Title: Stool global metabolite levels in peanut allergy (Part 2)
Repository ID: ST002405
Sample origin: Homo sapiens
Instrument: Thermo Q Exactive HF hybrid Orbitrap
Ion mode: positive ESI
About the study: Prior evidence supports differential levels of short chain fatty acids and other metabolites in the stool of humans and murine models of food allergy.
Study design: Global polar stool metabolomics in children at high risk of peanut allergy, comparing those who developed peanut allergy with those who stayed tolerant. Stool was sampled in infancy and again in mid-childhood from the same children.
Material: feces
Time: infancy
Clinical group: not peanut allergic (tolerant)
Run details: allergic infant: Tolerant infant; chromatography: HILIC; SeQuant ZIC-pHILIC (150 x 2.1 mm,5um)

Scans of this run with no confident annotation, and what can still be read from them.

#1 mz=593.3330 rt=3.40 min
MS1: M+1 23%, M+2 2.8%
593.332 89 C33H45N4O6+ (precursor)
468.249 15 C26H34N3O5+ (loss of C7H11NO)
344.170 12 C14H24N4O6+•
303.170 58 C17H23N2O3+
180.102 100 C10H14NO2+
138.092 9 C8H12NO+
136.076 15 C8H10NO+
124.076 15 C7H10NO+
121.089 15 C8H11N+•
120.081 18 C8H10N+
What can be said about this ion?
Likely Urobilinogen, CCC1=C(C)C(Cc2[nH]c(Cc3[nH]c(CC4NC(=O)C(C)=C4CC)c(C)c3CCC(=O)O)c(CCC(=O)O)c2C)NC1=O (C33H44N4O6, [M+H]+). (p = 0.70).
Possible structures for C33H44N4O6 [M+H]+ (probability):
- Urobilinogen, CCC1=C(C)C(Cc2[nH]c(Cc3[nH]c(CC4NC(=O)C(C)=C4CC)c(C)c3CCC(=O)O)c(CCC(=O)O)c2C)NC1=O 70%
- CCC1=C(C)C(Cc2[nH]c(Cc3[nH]c(CC4NC(=O)C(CC)=C4C)c(C)c3CCC(=O)O)c(CCC(=O)O)c2C)NC1=O 6%
- something else 24%

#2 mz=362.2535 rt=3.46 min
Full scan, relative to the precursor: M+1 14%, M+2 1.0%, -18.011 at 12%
327.218 36 C18H31O5+ (loss of H2O + NH3)
326.233 33 C18H32NO4+ (loss of 2 H2O)
309.206 96 C18H29O4+ (loss of 2 H2O + NH3)
291.195 100 C18H27O3+ (loss of H9NO3)
273.185 33 C18H25O2+ (loss of H11NO4)
209.117 34
91.055 31 C7H7+
81.071 35 C6H9+
79.055 35 C6H7+
55.055 30 C4H7+
Identity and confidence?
Tentative composition C18H36NO6+. (p = 0.59)

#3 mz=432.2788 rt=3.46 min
415.254 100 C18H39O10+ (loss of NH3)
414.227 16
177.112 13 C8H17O4+ from *CCOCCOCCOCCO
146.028 11
133.086 54 C6H13O3+ from *CCOCCOCCO
100.022 4
89.060 73 C4H9O2+ from *CCOCCO
88.928 3
58.933 3
55.055 4
What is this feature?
Likely Nonaethylene glycol, OCCOCCOCCOCCOCCOCCOCCOCCOCCO (C18H38O10, [M+NH4]+). Likely class: Organooxygen compounds. (p = 0.84) The spectrum may be mixed.
Possible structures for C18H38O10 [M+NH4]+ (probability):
- Nonaethylene glycol, OCCOCCOCCOCCOCCOCCOCCOCCOCCO 84%
- something else 16%

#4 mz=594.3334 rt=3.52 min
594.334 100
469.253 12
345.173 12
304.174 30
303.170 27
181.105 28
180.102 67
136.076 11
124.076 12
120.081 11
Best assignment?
Low-mass fragments fit 136.076 C8H10NO+, 124.076 C7H10NO+, 120.081 C8H10N+. Commonly read as 136.076 (tyrosine immonium), 120.081 (phenylalanine immonium), though other structures fit. The spectrum may be mixed.

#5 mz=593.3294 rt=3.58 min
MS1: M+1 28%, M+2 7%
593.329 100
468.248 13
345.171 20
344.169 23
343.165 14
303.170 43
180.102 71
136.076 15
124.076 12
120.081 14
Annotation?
Low-mass fragments fit 136.076 C8H10NO+, 124.076 C7H10NO+, 120.081 C8H10N+. Commonly read as 136.076 (tyrosine immonium), 120.081 (phenylalanine immonium), though other structures fit.

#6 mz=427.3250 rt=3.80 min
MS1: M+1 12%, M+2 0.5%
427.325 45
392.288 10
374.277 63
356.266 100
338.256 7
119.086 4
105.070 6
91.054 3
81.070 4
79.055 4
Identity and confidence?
The ion is C24H44NO5+. The selected precursor is its M+1 isotope peak.

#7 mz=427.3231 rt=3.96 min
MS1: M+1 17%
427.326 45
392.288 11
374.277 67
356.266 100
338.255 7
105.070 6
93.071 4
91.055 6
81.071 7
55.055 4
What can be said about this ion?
The ion is C24H44NO5+. The selected precursor is its M+1 isotope peak.

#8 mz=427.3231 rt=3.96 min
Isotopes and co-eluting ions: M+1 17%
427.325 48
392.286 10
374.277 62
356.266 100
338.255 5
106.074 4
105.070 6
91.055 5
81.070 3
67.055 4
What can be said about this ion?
The ion is C24H44NO5+. The selected precursor is its M+1 isotope peak.

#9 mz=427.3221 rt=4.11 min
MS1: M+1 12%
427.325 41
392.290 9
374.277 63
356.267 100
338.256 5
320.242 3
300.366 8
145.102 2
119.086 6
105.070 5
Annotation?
Low-mass fragments fit 119.086 C9H11+, 105.070 C8H9+.

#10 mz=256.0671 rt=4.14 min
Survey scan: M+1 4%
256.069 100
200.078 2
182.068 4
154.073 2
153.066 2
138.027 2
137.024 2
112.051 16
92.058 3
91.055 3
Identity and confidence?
Tentative formulas, best first: C8H10N5O5+, score 0.13. Low-mass fragments fit 112.051 C4H6N3O+.

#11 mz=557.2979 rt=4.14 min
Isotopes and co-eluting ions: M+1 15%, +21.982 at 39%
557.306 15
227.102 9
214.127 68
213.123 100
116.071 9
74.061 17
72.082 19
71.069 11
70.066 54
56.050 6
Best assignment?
Low-mass fragments fit 116.071 C5H10NO2+, 74.061 C3H8NO+, 72.082 C4H10N+, 70.066 C4H8N+. Commonly read as 70.066 (proline immonium), though other structures fit.

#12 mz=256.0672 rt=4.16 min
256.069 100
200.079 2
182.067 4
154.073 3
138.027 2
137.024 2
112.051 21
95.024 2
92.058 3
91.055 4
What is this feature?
Tentative formulas, best first: C8H10N5O5+, score 0.14. Low-mass fragments fit 112.051 C4H6N3O+, 95.024 C4H3N2O+. The spectrum may be mixed.

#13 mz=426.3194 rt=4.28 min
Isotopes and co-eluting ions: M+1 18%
426.322 36 C24H44NO5+ (precursor)
391.284 12 C24H39O4+ (loss of H2O + NH3)
373.274 60 C24H37O3+ (loss of 2 H2O + NH3)
355.263 100 C24H35O2+ (loss of H9NO3)
337.253 6 C24H33O+ (loss of H11NO4)
145.101 5 C11H13+
119.086 5 C9H11+
105.070 10 C8H9+
91.055 6 C7H7+
81.071 5 C6H9+
Annotation?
Tentatively cholic acid, CC(CCC(=O)O)C1CCC2C3C(O)CC4CC(O)CCC4(C)C3CC(O)C12C (C24H40O5, [M+NH4]+). Likely class: Steroids and steroid derivatives. (p = 0.55).
Possible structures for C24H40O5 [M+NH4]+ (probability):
- cholic acid, CC(CCC(=O)O)C1CCC2C3C(O)CC4CC(O)CCC4(C)C3CC(O)C12C 55%
- Muricholic acid, CC(CCC(=O)O)C1CCC2C3C(O)C(O)C4CC(O)CCC4(C)C3CCC12C 7%
- something else 38%

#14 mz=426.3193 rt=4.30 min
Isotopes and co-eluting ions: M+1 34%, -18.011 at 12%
426.321 36 C24H44NO5+ (precursor)
391.284 10 C24H39O4+ (loss of H2O + NH3)
373.274 58 C24H37O3+ (loss of 2 H2O + NH3)
355.263 100 C24H35O2+ (loss of H9NO3)
337.252 6 C24H33O+ (loss of H11NO4)
119.086 7 C9H11+
105.070 10 C8H9+
91.055 6 C7H7+
81.070 5 C6H9+
79.055 5 C6H7+
What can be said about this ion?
Tentatively cholic acid, CC(CCC(=O)O)C1CCC2C3C(O)CC4CC(O)CCC4(C)C3CC(O)C12C (C24H40O5, [M+NH4]+). Likely class: Steroids and steroid derivatives. (p = 0.55).
Possible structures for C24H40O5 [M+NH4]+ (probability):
- cholic acid, CC(CCC(=O)O)C1CCC2C3C(O)CC4CC(O)CCC4(C)C3CC(O)C12C 55%
- Muricholic acid, CC(CCC(=O)O)C1CCC2C3C(O)C(O)C4CC(O)CCC4(C)C3CCC12C 7%
- something else 38%

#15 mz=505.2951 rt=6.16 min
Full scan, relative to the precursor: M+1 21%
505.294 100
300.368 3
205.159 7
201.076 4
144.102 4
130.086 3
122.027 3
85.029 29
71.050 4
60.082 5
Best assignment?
Low-mass fragments fit 144.102 C7H14NO2+, 85.029 C4H5O2+, 71.050 C4H7O+. Commonly read as 85.029 (the acylcarnitine marker), though other structures fit.

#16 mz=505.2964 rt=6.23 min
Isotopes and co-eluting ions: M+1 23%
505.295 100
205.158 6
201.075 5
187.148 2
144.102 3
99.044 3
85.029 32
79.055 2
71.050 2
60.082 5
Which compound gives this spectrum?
Low-mass fragments fit 144.102 C7H14NO2+, 99.044 C5H7O2+, 85.029 C4H5O2+, 79.055 C6H7+, 71.050 C4H7O+, 60.082 C3H10N+. Commonly read as 85.029 (the acylcarnitine marker), though other structures fit.

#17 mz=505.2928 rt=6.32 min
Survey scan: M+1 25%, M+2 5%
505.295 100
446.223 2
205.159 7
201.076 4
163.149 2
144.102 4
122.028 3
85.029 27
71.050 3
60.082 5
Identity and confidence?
Low-mass fragments fit 163.149 C12H19+, 85.029 C4H5O2+. Commonly read as 85.029 (the acylcarnitine marker), though other structures fit.

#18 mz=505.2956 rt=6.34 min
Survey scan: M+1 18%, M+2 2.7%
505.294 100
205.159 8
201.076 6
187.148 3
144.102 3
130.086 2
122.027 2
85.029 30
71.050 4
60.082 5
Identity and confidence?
Low-mass fragments fit 130.086 C6H12NO2+, 85.029 C4H5O2+, 71.050 C4H7O+. Commonly read as 85.029 (the acylcarnitine marker), though other structures fit.

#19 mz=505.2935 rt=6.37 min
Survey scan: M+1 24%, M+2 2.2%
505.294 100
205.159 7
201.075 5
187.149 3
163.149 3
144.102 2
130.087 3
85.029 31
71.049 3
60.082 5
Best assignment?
Low-mass fragments fit 163.149 C12H19+, 130.087 C6H12NO2+, 85.029 C4H5O2+, 71.049 C4H7O+. Commonly read as 85.029 (the acylcarnitine marker), though other structures fit.

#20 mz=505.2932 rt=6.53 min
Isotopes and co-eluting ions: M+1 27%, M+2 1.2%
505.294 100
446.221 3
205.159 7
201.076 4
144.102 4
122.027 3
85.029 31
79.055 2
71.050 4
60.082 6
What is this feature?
Low-mass fragments fit 144.102 C7H14NO2+, 85.029 C4H5O2+, 79.055 C6H7+, 71.050 C4H7O+. Commonly read as 85.029 (the acylcarnitine marker), though other structures fit.

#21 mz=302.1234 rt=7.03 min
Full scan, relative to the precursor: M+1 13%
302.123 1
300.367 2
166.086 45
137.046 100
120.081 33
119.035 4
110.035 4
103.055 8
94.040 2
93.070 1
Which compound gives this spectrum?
Low-mass fragments fit 137.046 C5H5N4O+, 120.081 C8H10N+, 103.055 C8H7+. Commonly read as 120.081 (phenylalanine immonium), though other structures fit.

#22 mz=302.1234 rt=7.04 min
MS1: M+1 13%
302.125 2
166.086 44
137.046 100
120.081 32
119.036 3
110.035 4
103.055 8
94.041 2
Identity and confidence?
Low-mass fragments fit 137.046 C5H5N4O+, 120.081 C8H10N+, 103.055 C8H7+. Commonly read as 120.081 (phenylalanine immonium), though other structures fit.

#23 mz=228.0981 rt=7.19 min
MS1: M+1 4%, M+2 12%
210.089 4
112.051 100 C4H6N3O+ from *n1ccc(=N)nc1O
95.025 8 C4H3N2O+ (loss of C5H11NO3)
85.085 1
84.082 2
83.061 2
69.046 2
Which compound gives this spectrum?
Likely Deoxycytidine, N=c1ccn(C2CC(O)C(CO)O2)c(O)n1 (C9H13N3O4, [M+H]+). Likely class: Pyrimidine nucleosides. (p = 0.79).
Possible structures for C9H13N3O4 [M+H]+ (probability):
- Deoxycytidine, N=c1ccn(C2CC(O)C(CO)O2)c(O)n1 79%
- something else 21%

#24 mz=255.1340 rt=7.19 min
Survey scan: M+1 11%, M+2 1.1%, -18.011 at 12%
255.133 21 C12H19N2O4+ (precursor)
237.124 21 C12H17N2O3+ (loss of H2O)
219.112 10
209.129 8 C11H17N2O2+ (loss of CH2O2)
175.123 100 C11H15N2+ (loss of CH4O4)
148.112 49 C10H14N+ (loss of C2H5NO4)
134.096 16 C9H12N+ (loss of C3H7NO4)
110.072 8
94.066 9 C6H8N+ (loss of C6H11NO4)
84.082 26 C5H10N+ (loss of C7H9NO4)
Identity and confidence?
Tentatively pyrraline, NC(CCCCn1c(C=O)ccc1CO)C(=O)O (C12H18N2O4, [M+H]+). Likely class: Carboxylic acids and derivatives. (p = 0.69).
Possible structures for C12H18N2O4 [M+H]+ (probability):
- pyrraline, NC(CCCCn1c(C=O)ccc1CO)C(=O)O 69%
- NC(CCCCc1cc(CO)[nH]c1C=O)C(=O)O 4%
- something else 27%

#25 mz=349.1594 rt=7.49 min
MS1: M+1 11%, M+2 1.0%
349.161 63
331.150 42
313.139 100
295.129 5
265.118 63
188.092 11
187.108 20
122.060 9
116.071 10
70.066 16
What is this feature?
Tentative formulas, best first: C14H25N2O8+, score 0.68. The first would be C14H24N2O8 as [M+H]+. Under C14H25N2O8+: fragments: 331.150 C14H23N2O7+, 313.139 C14H21N2O6+, 295.129 C14H19N2O5+, 265.118 C13H17N2O4+, 188.092 C8H14NO4+, 187.108 C8H15N2O3+, 122.060 C7H8NO+, 116.071 C5H10NO2+, 70.066 C4H8N+. Precursor loses H2O to 331.150, 2 H2O to 313.139.

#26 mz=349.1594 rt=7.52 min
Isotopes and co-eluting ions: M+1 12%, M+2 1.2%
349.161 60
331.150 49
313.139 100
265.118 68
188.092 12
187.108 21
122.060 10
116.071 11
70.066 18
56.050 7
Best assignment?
Tentative formulas, best first: C14H25N2O8+, score 0.68. The first would be C14H24N2O8 as [M+H]+. Under C14H25N2O8+: main product ions: 331.150 C14H23N2O7+, 313.139 C14H21N2O6+, 265.118 C13H17N2O4+, 188.092 C8H14NO4+, 187.108 C8H15N2O3+, 122.060 C7H8NO+, 116.071 C5H10NO2+, 70.066 C4H8N+, 56.050 C3H6N+. Precursor loses H2O to 331.150, 2 H2O to 313.139.

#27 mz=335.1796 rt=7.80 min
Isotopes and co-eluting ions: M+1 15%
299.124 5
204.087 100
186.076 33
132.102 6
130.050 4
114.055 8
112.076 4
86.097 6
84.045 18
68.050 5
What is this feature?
Low-mass fragments fit 132.102 C6H14NO2+, 114.055 C5H8NO2+, 86.097 C5H12N+, 84.045 C4H6NO+. Commonly read as 84.045 (glutamate or glutamine fragment), though other structures fit.

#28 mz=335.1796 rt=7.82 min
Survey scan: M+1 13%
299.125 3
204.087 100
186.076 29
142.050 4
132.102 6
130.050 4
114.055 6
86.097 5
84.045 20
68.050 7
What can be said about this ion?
Low-mass fragments fit 132.102 C6H14NO2+, 114.055 C5H8NO2+, 86.097 C5H12N+, 84.045 C4H6NO+, 68.050 C4H6N+. Commonly read as 84.045 (glutamate or glutamine fragment), though other structures fit.

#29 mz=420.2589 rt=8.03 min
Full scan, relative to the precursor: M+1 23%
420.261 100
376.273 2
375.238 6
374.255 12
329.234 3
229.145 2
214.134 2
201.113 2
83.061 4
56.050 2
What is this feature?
Precursor loses CH3NO to 375.238. Low-mass fragments fit 83.061 C4H7N2+.

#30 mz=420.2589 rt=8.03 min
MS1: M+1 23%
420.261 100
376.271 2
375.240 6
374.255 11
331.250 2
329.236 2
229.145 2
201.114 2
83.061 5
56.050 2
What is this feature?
Precursor loses CO2 to 376.271, CH2O2 to 374.255. Low-mass fragments fit 83.061 C4H7N2+.
